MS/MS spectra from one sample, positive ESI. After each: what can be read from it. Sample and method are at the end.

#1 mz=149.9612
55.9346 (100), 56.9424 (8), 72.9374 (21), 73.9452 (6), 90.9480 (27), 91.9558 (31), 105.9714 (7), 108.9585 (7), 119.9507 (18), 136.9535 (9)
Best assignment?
Reads as inorganic or metal-containing ion. (p = 0.80). RT 14.3 min.

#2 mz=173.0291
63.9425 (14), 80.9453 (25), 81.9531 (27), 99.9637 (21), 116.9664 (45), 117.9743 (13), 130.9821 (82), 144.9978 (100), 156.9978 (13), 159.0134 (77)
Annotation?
Reads as inorganic or metal-containing ion. (p = 0.80). RT 14.4 min.

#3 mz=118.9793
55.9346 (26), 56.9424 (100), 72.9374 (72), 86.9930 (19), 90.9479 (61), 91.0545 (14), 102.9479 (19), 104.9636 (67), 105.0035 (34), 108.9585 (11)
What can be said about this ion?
Reads as inorganic or metal-containing ion. (p = 0.80). RT 14.4 min.

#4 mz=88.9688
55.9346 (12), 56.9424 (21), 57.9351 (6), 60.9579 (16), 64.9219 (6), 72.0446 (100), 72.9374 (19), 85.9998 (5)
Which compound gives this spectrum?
Reads as inorganic or metal-containing ion. (p = 0.80). RT 14.4 min.

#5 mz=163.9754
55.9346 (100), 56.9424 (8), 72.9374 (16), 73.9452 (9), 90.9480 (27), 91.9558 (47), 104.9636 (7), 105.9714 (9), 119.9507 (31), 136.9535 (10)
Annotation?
Reads as inorganic or metal-containing ion. (p = 0.80). RT 14.4 min.

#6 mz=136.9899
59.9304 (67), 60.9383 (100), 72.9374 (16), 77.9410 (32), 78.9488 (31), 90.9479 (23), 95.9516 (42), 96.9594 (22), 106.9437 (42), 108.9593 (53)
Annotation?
Reads as inorganic or metal-containing ion. (p = 0.80). RT 14.4 min.

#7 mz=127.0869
55.9346 (8), 56.0497 (31, C3H6N+ (loss of C3H5NO)), 57.0700 (11, C4H9+ (loss of C2H2N2O)), 67.0544 (8, C5H7+ (loss of CH4N2O)), 84.0810 (100, C5H10N+ (loss of HNCO)), 85.0512 (8), 97.0078 (15), 99.0035 (16), 113.0191 (27), 127.0867 (29, precursor)
Best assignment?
Likely formula C6H10N2O ([M+H]+, ion C6H11N2O+). (p = 0.77). RT 14.3 min.
Chance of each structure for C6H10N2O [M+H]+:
  C=CC1NC(=O)NC1C (in silico) (14%)
  4-ethyl-5,6-dihydro-1H-pyrimidin-2-one, CCC1=NC(=O)NCC1 (11%)
  5-ethyl-3,4-dihydro-1H-pyrimidin-2-one, CCC1=CNC(=O)NC1 (6%)
  5,6-dimethyl-3,4-dihydro-1H-pyrimidin-2-one, CC1=C(C)NC(=O)NC1 (4%)
  3,3a,4,5,6,6a-hexahydro-1H-cyclopenta[d]imidazol-2-one, O=C1NC2CCCC2N1 (3%)
  other (62%)

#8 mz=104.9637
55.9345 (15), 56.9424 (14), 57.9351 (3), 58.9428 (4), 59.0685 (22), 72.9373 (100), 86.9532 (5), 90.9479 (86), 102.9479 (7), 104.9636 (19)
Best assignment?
Reads as inorganic or metal-containing ion. (p = 0.80). RT 14.4 min.

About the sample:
Source: Mus musculus
MS platform: Orbitrap ID-X
Preparation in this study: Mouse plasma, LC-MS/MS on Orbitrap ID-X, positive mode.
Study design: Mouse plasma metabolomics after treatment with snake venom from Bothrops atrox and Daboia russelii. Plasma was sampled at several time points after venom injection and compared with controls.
Sample metadata: method: positive mode, Orbitrap ID-X; material: plasma
Title: Snake Metabolomics bothrops Daboia
Keywords: Snake Metabolomics
MassIVE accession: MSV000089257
